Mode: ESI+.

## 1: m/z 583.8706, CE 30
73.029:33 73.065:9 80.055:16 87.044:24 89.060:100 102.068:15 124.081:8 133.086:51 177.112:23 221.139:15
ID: Likely multiply charged ion. Another ion of the same compound would help confirm this. The spectrum may be mixed. tR 637 s.

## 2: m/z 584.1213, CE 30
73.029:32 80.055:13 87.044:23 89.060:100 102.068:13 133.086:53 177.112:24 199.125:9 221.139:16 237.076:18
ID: By mass alone: 89.060 C4H9O2+, 87.044 C4H7O2+, 73.029 C3H5O2+. The spectrum may be mixed. tR 638 s.

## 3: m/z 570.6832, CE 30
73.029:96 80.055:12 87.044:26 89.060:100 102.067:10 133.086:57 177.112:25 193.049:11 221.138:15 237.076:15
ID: By mass alone: 89.060 C4H9O2+, 87.044 C4H7O2+, 73.029 C3H5O2+. The spectrum may be mixed. tR 636 s.

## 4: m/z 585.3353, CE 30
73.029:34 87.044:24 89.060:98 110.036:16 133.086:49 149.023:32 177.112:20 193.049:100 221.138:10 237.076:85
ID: Likely multiply charged ion. Another ion of the same compound would help confirm this. tR 635 s.

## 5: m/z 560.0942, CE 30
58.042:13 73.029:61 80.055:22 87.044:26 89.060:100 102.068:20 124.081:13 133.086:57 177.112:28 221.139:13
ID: By mass alone: 89.060 C4H9O2+, 87.044 C4H7O2+, 73.029 C3H5O2+. The spectrum may be mixed. tR 636 s.

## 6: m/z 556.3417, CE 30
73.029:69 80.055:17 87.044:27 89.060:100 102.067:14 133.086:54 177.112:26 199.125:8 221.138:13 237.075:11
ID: Tentative composition C29H51NO7P+. The call may need more than this one scan. The spectrum may be mixed. tR 634 s.
Annotated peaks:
m/z 87.044 C4H7O2+
m/z 73.029 C3H5O2+

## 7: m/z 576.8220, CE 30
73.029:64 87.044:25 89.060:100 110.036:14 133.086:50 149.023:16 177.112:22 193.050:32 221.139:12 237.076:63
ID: By mass alone: 89.060 C4H9O2+, 87.044 C4H7O2+, 73.029 C3H5O2+. The spectrum may be mixed. tR 637 s.

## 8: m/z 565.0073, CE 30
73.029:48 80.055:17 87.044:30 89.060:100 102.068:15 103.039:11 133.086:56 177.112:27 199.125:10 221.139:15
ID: By mass alone: 103.039 C4H7O3+, 89.060 C4H9O2+, 87.044 C4H7O2+, 73.029 C3H5O2+. The spectrum may be mixed. tR 637 s.

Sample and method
Instrument: Thermo Scientific Q Exactive Plus
MassIVE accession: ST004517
